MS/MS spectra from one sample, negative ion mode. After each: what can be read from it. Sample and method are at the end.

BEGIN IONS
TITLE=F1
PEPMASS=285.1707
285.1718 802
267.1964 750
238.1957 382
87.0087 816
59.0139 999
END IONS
Tentative composition C15H25O5-. Confidence 0.62. The spectrum may be mixed. Eluted at 586 s. Collision energy 30.
Peak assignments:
59.0139 C2H3O2-
87.0087 C3H3O3-
285.1718 precursor

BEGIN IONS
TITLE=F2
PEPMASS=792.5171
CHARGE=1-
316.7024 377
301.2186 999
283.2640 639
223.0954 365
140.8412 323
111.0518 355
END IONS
Tentative composition C44H75NO9P-. A better scan would help confirm this. Eluted at 587 s. Collision energy 30.

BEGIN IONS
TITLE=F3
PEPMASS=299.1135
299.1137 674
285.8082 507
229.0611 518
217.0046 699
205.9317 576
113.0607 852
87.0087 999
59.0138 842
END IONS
Tentative composition C14H19O7-. A better scan would help confirm this. Confidence 0.82. The spectrum may be mixed. Eluted at 588 s. Collision energy 30.
Peak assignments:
59.0138 C2H3O2-
87.0087 C3H3O3-
113.0607 C6H9O2-
299.1137 precursor

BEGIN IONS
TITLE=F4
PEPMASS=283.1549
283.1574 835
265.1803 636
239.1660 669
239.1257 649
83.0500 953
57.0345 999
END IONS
[M-H]- of C15H24O5, probably Dihydroartemisinin, CC1CCC2C(C)C(O)OC3OC4(C)CCC1C32OO4. Confidence 0.77. The spectrum may be mixed. Eluted at 586 s. Collision energy 30.
Possible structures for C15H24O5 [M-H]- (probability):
Dihydroartemisinin, CC1CCC2C(C)C(O)OC3OC4(C)CCC1C32OO4 (77%)
other (23%)
Peak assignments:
57.0345 C3H5O-
83.0500 C5H7O-
239.1660 C14H23O3- (loss of CO2)
283.1574 precursor

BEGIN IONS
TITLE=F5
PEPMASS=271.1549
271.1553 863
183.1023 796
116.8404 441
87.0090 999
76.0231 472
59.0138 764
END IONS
Tentative composition C14H23O5-. Confidence 0.85. The spectrum may be mixed. Eluted at 587 s. Collision energy 30.
Peak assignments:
59.0138 C2H3O2-
87.0090 C3H3O3-
183.1023 C10H15O3- (loss of C4H8O2)
271.1553 precursor

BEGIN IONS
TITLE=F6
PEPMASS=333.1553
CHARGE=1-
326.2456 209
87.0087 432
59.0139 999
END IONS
Tentative composition C15H25O8-. Confidence 0.69. Eluted at 586 s. Collision energy 30.
Peak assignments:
59.0139 C2H3O2-
87.0087 C3H3O3-

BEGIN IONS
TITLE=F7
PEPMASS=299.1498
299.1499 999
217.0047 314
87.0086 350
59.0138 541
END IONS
Composition C15H23O6-; not identified further. A better scan would help confirm this. Confidence 0.94. The spectrum may be mixed. Eluted at 586 s. Collision energy 30.
Peak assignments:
59.0138 C2H3O2-
87.0086 C3H3O3-
299.1499 precursor

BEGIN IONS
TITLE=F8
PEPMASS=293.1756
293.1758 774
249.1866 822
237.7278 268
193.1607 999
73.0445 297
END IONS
Ion C17H25O4-, likely [M-H]- of C17H26O4; structure open. Confidence 0.74. Eluted at 587 s. Collision energy 30.
Peak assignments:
193.1607 C13H21O-
249.1866 C16H25O2- (loss of CO2)
293.1758 precursor

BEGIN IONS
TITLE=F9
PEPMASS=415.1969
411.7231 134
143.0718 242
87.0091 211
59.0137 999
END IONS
Tentative composition C20H31O9-. Confidence 0.71. The spectrum may be mixed. Eluted at 586 s. Collision energy 30.
Peak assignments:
59.0137 C2H3O2-
87.0091 C3H3O3-
143.0718 C7H11O3-

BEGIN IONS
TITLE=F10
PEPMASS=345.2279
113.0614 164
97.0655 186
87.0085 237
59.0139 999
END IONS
Tentative composition C18H33O6-. Confidence 0.85. The spectrum may be mixed. Eluted at 587 s. Collision energy 30.
Peak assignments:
59.0139 C2H3O2-
87.0085 C3H3O3-
97.0655 C6H9O-
113.0614 C6H9O2-

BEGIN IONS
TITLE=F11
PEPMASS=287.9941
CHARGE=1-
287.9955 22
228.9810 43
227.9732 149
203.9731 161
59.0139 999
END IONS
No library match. Ranked ion formulas (unconfirmed): C8H8N3O5P2- 0.73; C6H11NO8PS- 0.22. If right, neutral C8H9N3O5P2, [M-H]-. Assuming C8H8N3O5P2-: main product ions: 227.9732 C6H4N3O3P2-, 203.9731 C4H4N3O3P2-, 59.0139 C2H3O2-. Losses from the precursor: C2H4O2 to 227.9732. Eluted at 587 s. Collision energy 30.

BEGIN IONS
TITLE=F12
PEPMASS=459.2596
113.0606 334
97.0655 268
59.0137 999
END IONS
Tentative composition C23H39O9-. Confidence 0.58. The spectrum may be mixed. Eluted at 586 s. Collision energy 30.
Peak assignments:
59.0137 C2H3O2-
97.0655 C6H9O-
113.0606 C6H9O2-

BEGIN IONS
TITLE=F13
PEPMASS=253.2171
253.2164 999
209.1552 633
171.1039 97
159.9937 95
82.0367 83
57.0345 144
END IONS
Ion C16H29O2-, likely [M-H]- of C16H30O2; structure open. Confidence 0.81. The spectrum may be mixed. Eluted at 588 s. Collision energy 30.
Peak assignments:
57.0345 C3H5O-
209.1552 C13H21O2- (loss of C3H8)
253.2164 precursor

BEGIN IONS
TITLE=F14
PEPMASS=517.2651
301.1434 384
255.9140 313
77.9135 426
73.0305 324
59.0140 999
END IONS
Tentative composition C25H41O11-. Another ion of the same compound would help confirm this. The spectrum may be mixed. Eluted at 587 s. Collision energy 30.

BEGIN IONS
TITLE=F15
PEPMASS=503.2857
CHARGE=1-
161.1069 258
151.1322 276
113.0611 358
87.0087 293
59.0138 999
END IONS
Tentative composition C25H43O10-. Another ion of the same compound would help confirm this. Confidence 0.89. The spectrum may be mixed. Eluted at 587 s. Collision energy 30.
Peak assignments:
59.0138 C2H3O2-
87.0087 C3H3O3-
113.0611 C6H9O2-

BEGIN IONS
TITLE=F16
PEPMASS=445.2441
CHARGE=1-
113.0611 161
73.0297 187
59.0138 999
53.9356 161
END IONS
Tentative composition C22H37O9-. A better scan would help confirm this. Confidence 0.89. The spectrum may be mixed. Eluted at 588 s. Collision energy 30.
Peak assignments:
59.0138 C2H3O2-
73.0297 C3H5O2-
113.0611 C6H9O2-

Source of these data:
Organism: Caenorhabditis elegans
MS platform: Thermo Orbitrap ID-X Tribrid
Study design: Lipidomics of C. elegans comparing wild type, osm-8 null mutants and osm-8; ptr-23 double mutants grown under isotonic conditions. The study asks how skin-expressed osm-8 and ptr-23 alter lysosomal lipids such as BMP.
Sample metadata: method: negative mode lipidomics, C18; material: whole worms (day 1 adults); medium: NGM plates with OP50, 51 mM NaCl; time: day 1 adult; genotype: osm-8(dr170) ptr-23(dr180) double mutant
Data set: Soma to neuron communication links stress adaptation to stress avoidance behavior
